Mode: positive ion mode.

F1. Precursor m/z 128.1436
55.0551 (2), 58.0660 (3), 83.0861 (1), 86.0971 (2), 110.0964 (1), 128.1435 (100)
Tentative composition C8H18N+. This spectrum alone may not be enough to confirm it. (p = 0.70). RT 25.2 min.
Chance of each structure for C8H17N [M+H]+: 0.13 N-ethylhex-2-en-1-amine, CCCC=CCNCC | 0.03 N-Ethyl-hexahydro-1H-azepine, CCN1CCCCCC1 | 0.84 something else
Peak formulas, by exact mass: 55.0551: C4H7+ | 58.0660: C3H8N+ | 83.0861: C6H11+ | 86.0971: C5H12N+ | 128.1435: C8H18N+ precursor

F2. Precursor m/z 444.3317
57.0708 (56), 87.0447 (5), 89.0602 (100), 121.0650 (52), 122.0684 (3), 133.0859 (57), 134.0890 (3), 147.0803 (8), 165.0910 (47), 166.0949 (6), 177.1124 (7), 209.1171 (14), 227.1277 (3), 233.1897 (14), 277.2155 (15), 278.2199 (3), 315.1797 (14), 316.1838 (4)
[M+NH4]+ of C24H42O6, probably CC(C)(C)CC(C)(C)c1ccc(OCCOCCOCCOCCOCCO)cc1. (p = 0.75). RT 26.8 min.
Chance of each structure for C24H42O6 [M+NH4]+: 0.75 CC(C)(C)CC(C)(C)c1ccc(OCCOCCOCCOCCOCCO)cc1 | 0.25 something else
Peak formulas, by exact mass: 57.0708: C4H9+ from *C(C)(C)C | 87.0447: C4H7O2+ | 121.0650: C8H9O+ | 147.0803: C10H11O+ | 165.0910: C10H13O2+ | 209.1171: C12H17O3+ | 233.1897: C16H25O+ from *CCOc1ccc(C(C)(C)CC(C)(C)C)cc1 | 315.1797: C16H27O6+ from *c1ccc(OCCOCCOCCOCCOCCO)cc1

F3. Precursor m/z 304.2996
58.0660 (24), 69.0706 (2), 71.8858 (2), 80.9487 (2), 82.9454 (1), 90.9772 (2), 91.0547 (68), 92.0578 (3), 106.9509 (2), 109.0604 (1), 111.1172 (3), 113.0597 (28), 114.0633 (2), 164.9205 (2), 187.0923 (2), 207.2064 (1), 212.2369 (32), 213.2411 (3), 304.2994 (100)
[M]+ of C21H38N; a weak lead is Benzododecinium, CCCCCCCCCCCC[N+](C)(C)Cc1ccccc1 or something close to it. (p = 0.63). RT 24.1 min.
Chance of each structure for C21H38N [M]+: 0.63 Benzododecinium, CCCCCCCCCCCC[N+](C)(C)Cc1ccccc1 | 0.37 something else
Peak formulas, by exact mass: 58.0660: C3H8N+ | 91.0547: C7H7+ | 111.1172: C8H15+ | 212.2369: C14H30N+ | 304.2994: C21H38N+ precursor

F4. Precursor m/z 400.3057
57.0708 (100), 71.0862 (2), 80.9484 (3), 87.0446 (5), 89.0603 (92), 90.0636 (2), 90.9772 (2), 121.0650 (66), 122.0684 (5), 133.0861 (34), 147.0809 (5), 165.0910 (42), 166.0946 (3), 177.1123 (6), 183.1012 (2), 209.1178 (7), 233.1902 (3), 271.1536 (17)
[M+NH4]+ of C22H38O5, probably Triton X-45(n=4), CC(C)(C)CC(C)(C)c1ccc(OCCOCCOCCOCCO)cc1. Likely class: Benzene and substituted derivatives. (p = 0.72). RT 26.5 min.
Chance of each structure for C22H38O5 [M+NH4]+: 0.72 Triton X-45(n=4), CC(C)(C)CC(C)(C)c1ccc(OCCOCCOCCOCCO)cc1 | 0.28 something else
Peak formulas, by exact mass: 57.0708: C4H9+ from *C(C)(C)C | 87.0446: C4H7O2+ | 121.0650: C8H9O+ | 147.0809: C10H11O+ | 165.0910: C10H13O2+ | 209.1178: C12H17O3+ | 271.1536: C14H23O5+ from *c1ccc(OCCOCCOCCOCCO)cc1

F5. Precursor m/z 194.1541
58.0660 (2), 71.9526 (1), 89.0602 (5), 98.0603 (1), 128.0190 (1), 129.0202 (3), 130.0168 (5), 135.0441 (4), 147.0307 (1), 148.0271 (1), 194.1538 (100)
Tentative composition C12H20NO+. This spectrum alone may not be enough to confirm it. RT 24.5 min.

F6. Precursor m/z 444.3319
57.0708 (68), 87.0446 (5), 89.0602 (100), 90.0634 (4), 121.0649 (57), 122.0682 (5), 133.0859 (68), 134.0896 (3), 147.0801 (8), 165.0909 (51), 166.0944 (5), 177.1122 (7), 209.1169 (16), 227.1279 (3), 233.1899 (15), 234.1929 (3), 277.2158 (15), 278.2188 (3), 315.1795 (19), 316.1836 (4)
[M+NH4]+ of C24H42O6, probably CC(C)(C)CC(C)(C)c1ccc(OCCOCCOCCOCCOCCO)cc1. (p = 0.75). RT 25.4 min.
Chance of each structure for C24H42O6 [M+NH4]+: 0.75 CC(C)(C)CC(C)(C)c1ccc(OCCOCCOCCOCCOCCO)cc1 | 0.25 something else
Peak formulas, by exact mass: 57.0708: C4H9+ from *C(C)(C)C | 87.0446: C4H7O2+ | 121.0649: C8H9O+ | 147.0801: C10H11O+ | 165.0909: C10H13O2+ | 209.1169: C12H17O3+ | 233.1899: C16H25O+ from *CCOc1ccc(C(C)(C)CC(C)(C)C)cc1 | 315.1795: C16H27O6+ from *c1ccc(OCCOCCOCCOCCOCCO)cc1

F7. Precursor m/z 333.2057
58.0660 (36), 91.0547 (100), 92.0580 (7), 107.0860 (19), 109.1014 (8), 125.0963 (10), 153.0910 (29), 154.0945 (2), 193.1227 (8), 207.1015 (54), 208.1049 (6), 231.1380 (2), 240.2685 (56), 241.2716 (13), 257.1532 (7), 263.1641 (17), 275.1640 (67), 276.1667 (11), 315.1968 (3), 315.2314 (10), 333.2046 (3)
[M+H]+ of C20H28O4; a weak lead is Cannabichromanon, CCCCCc1cc(O)c2c(c1)OC(C)(C)C(CCC(C)=O)C2=O or something close to it. Likely class: Benzopyrans. (p = 0.51). RT 26.3 min.
Chance of each structure for C20H28O4 [M+H]+: 0.26 Cannabichromanon, CCCCCc1cc(O)c2c(c1)OC(C)(C)C(CCC(C)=O)C2=O | 0.74 something else
Peak formulas, by exact mass: 91.0547: C7H7+ | 107.0860: C8H11+ | 109.1014: C8H13+ | 125.0963: C8H13O+ | 153.0910: C9H13O2+ | 193.1227: C12H17O2+ | 207.1015: C12H15O3+ | 257.1532: C17H21O2+ | 263.1641: C16H23O3+ | 275.1640: C17H23O3+ | 333.2046: C20H29O4+ precursor

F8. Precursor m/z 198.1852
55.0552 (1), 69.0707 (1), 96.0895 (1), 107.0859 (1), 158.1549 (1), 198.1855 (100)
C12H24NO+; most likely C12H23NO as [M+H]+. No structure assigned. A better scan would help confirm this. (p = 0.85). RT 25.2 min.
Chance of each structure: 0.31 Azacyclotridecan-2-one, O=C1CCCCCCCCCCCN1 as [M+H]+ | 0.04 12-Aminododecanoic acid, NCCCCCCCCCCCC(=O)O as [M+H-H2O]+ | 0.65 something else
Peak formulas, by exact mass: 55.0552: C4H7+ | 69.0707: C5H9+ | 107.0859: C8H11+ | 158.1549: C9H20NO+ | 198.1855: C12H24NO+ precursor

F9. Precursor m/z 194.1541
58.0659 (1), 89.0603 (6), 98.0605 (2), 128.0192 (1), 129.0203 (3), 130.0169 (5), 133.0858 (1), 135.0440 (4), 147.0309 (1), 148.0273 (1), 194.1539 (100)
Tentative composition C12H20NO+. This spectrum alone may not be enough to confirm it. RT 24.9 min.

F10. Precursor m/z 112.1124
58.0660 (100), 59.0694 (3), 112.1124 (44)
Tentative composition C7H14N+. This spectrum alone may not be enough to confirm it. (p = 0.67). RT 24.4 min.
Chance of each structure for C7H14N [M]+: 0.26 1,1-dimethyl-3,6-dihydro-2H-pyridin-1-ium, C[N+]1(C)CC=CCC1 | 0.74 something else
Peak formulas, by exact mass: 58.0660: C3H8N+ | 112.1124: C7H14N+ precursor

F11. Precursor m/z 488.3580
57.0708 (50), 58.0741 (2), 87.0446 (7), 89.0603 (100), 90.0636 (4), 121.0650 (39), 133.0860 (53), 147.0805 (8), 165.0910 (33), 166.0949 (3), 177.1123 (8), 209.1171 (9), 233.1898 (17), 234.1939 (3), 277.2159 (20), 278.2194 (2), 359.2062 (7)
[M+NH4]+ of C26H46O7, probably CC(C)(C)CC(C)(C)c1ccc(OCCOCCOCCOCCOCCOCCO)cc1. (p = 0.77). RT 25.7 min.
Chance of each structure for C26H46O7 [M+NH4]+: 0.77 CC(C)(C)CC(C)(C)c1ccc(OCCOCCOCCOCCOCCOCCO)cc1 | 0.23 something else
Peak formulas, by exact mass: 57.0708: C4H9+ from *C(C)(C)C | 87.0446: C4H7O2+ | 121.0650: C8H9O+ | 147.0805: C10H11O+ | 165.0910: C10H13O2+ | 209.1171: C12H17O3+ | 233.1898: C16H25O+ from *CCOc1ccc(C(C)(C)CC(C)(C)C)cc1 | 359.2062: C18H31O7+ from *c1ccc(OCCOCCOCCOCCOCCOCCO)cc1

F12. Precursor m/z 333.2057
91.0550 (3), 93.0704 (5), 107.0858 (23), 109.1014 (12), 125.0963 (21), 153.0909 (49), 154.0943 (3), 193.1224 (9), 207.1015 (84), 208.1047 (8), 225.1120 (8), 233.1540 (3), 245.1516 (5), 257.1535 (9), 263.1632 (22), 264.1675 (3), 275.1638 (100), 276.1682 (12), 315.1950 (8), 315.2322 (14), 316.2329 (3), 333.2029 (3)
[M+H]+ of C20H28O4; a weak lead is Cannabichromanon, CCCCCc1cc(O)c2c(c1)OC(C)(C)C(CCC(C)=O)C2=O or something close to it. (p = 0.52). RT 25.7 min.
Chance of each structure for C20H28O4 [M+H]+: 0.33 Cannabichromanon, CCCCCc1cc(O)c2c(c1)OC(C)(C)C(CCC(C)=O)C2=O | 0.67 something else
Peak formulas, by exact mass: 93.0704: C7H9+ | 107.0858: C8H11+ | 109.1014: C8H13+ | 125.0963: C8H13O+ | 153.0909: C9H13O2+ | 193.1224: C12H17O2+ | 207.1015: C12H15O3+ | 225.1120: C12H17O4+ | 257.1535: C17H21O2+ | 275.1638: C17H23O3+ | 315.1950: C20H27O3+ | 333.2029: C20H29O4+ precursor

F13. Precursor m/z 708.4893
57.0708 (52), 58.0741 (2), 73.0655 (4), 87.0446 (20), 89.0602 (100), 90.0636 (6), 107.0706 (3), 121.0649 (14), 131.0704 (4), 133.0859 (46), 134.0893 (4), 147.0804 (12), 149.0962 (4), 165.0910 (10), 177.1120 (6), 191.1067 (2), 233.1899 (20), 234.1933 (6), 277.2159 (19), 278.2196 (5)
[M+NH4]+ of C36H66O12, probably Octoxynol-11, CC(C)(C)CC(C)(C)c1ccc(OCCOCCOCCOCCOCCOCCOCCOCCOCCOCCOCCO)cc1. (p = 0.76). RT 26.8 min.
Chance of each structure for C36H66O12 [M+NH4]+: 0.76 Octoxynol-11, CC(C)(C)CC(C)(C)c1ccc(OCCOCCOCCOCCOCCOCCOCCOCCOCCOCCOCCO)cc1 | 0.03 CCCCCCCCc1ccc(OCCOCCOCCOCCOCCOCCOCCOCCOCCOCCOCCO)cc1 | 0.21 something else
Peak formulas, by exact mass: 57.0708: C4H9+ from *C(C)(C)C | 73.0655: C4H9O+ | 87.0446: C4H7O2+ | 89.0602: C4H9O2+ from *CCOCCO | 121.0649: C8H9O+ | 133.0859: C6H13O3+ from *CCOCCOCCO | 147.0804: C10H11O+ | 149.0962: C10H13O+ | 165.0910: C10H13O2+ | 177.1120: C8H17O4+ from *CCOCCOCCOCCO | 233.1899: C16H25O+ from *CCOc1ccc(C(C)(C)CC(C)(C)C)cc1 | 277.2159: C18H29O2+ from *CCOCCOc1ccc(C(C)(C)CC(C)(C)C)cc1

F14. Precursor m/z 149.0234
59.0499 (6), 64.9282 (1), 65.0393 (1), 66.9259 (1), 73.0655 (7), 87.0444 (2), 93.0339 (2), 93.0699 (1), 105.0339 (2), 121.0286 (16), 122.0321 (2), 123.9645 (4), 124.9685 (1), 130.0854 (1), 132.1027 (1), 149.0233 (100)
Composition C8H5O3+; not identified further. Possibly formed in the source. RT 25.9 min.

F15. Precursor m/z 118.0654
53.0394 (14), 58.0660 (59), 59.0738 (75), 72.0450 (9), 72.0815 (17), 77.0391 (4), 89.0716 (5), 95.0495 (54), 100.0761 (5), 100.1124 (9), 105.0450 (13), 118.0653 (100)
Tentative composition C8H8N+. This spectrum alone may not be enough to confirm it. RT 24.4 min.

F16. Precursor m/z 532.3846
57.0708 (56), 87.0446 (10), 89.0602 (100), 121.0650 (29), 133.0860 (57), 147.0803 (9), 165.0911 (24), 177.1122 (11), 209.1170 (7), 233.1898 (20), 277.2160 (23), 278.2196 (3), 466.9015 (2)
[M+NH4]+ of C28H50O8, probably CC(C)(C)CC(C)(C)c1ccc(OCCOCCOCCOCCOCCOCCOCCO)cc1. Likely class: Benzene and substituted derivatives. (p = 0.78). RT 25.0 min.
Chance of each structure for C28H50O8 [M+NH4]+: 0.78 CC(C)(C)CC(C)(C)c1ccc(OCCOCCOCCOCCOCCOCCOCCO)cc1 | 0.22 something else
Peak formulas, by exact mass: 57.0708: C4H9+ from *C(C)(C)C | 87.0446: C4H7O2+ | 121.0650: C8H9O+ | 147.0803: C10H11O+ | 165.0911: C10H13O2+ | 209.1170: C12H17O3+ | 233.1898: C16H25O+ from *CCOc1ccc(C(C)(C)CC(C)(C)C)cc1 | 277.2160: C18H29O2+ from *CCOCCOc1ccc(C(C)(C)CC(C)(C)C)cc1

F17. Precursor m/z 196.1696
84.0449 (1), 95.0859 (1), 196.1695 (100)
Composition C12H22NO+; not identified further. (p = 0.99). RT 24.2 min.
Peak formulas, by exact mass: 84.0449: C4H6NO+ | 95.0859: C7H11+ | 196.1695: C12H22NO+ precursor

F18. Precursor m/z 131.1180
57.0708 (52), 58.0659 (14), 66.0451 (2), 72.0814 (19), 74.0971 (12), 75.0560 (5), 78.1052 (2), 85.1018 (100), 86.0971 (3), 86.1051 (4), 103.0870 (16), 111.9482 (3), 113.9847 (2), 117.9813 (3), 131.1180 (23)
C6H15N2O+; most likely C6H14N2O as [M+H]+. No structure assigned. (p = 0.93). RT 24.3 min.
Chance of each structure for C6H14N2O [M+H]+: 0.31 N-butyl-N-ethylnitrous amide, CCCCN(CC)N=O | 0.69 something else
Peak formulas, by exact mass: 57.0708: C4H9+ | 58.0659: C3H8N+ | 72.0814: C4H10N+ | 74.0971: C4H12N+ | 75.0560: C2H7N2O+ | 103.0870: C4H11N2O+ | 131.1180: C6H15N2O+ precursor

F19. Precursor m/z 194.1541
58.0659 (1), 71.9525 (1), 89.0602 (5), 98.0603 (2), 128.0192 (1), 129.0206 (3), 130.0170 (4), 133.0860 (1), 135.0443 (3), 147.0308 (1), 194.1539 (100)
Tentative composition C12H20NO+. This spectrum alone may not be enough to confirm it. RT 25.9 min.

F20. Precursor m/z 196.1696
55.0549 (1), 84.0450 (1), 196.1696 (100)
C12H22NO+; most likely C12H21NO as [M+H]+. No structure assigned. (p = 0.90). RT 25.2 min.
Peak formulas, by exact mass: 55.0549: C4H7+ | 84.0450: C4H6NO+ | 196.1696: C12H22NO+ precursor

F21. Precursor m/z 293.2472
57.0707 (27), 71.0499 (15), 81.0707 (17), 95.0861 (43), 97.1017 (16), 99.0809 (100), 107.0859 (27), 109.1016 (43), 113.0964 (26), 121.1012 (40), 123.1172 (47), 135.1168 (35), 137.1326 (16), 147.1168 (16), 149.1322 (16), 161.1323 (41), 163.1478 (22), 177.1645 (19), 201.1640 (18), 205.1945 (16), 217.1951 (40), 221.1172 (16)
C19H33O2+; most likely C19H32O2 as [M+H]+. No structure assigned. (p = 0.77). RT 26.4 min.
Peak formulas, by exact mass: 57.0707: C4H9+ | 71.0499: C4H7O+ | 81.0707: C6H9+ | 95.0861: C7H11+ | 97.1017: C7H13+ | 99.0809: C6H11O+ | 107.0859: C8H11+ | 109.1016: C8H13+ | 113.0964: C7H13O+ | 121.1012: C9H13+ | 123.1172: C9H15+ | 135.1168: C10H15+ | 137.1326: C10H17+ | 147.1168: C11H15+ | 149.1322: C11H17+ | 161.1323: C12H17+ | 163.1478: C12H19+ | 177.1645: C13H21+ | 205.1945: C15H25+ | 217.1951: C16H25+

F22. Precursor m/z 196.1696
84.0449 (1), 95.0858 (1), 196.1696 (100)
Composition C12H22NO+; not identified further. (p = 0.99). RT 26.3 min.
Peak formulas, by exact mass: 84.0449: C4H6NO+ | 95.0858: C7H11+ | 196.1696: C12H22NO+ precursor

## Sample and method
Organism listed for the study: Water
Method: in-house method, reversed-phase LC-HRMS
Material: drinking water passive sampler extract
MassIVE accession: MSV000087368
